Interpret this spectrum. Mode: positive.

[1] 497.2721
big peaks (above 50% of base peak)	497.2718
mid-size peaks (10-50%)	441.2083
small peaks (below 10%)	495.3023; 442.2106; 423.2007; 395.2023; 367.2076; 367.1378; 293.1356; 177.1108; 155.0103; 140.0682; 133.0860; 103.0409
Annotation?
Tentative composition C24H42NaO9+. This scan alone may not settle the call. Confidence 0.75. Retention time: 7.7 min.

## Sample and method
Organism: Homo sapiens
Mass spectrometer: maXis
Preparation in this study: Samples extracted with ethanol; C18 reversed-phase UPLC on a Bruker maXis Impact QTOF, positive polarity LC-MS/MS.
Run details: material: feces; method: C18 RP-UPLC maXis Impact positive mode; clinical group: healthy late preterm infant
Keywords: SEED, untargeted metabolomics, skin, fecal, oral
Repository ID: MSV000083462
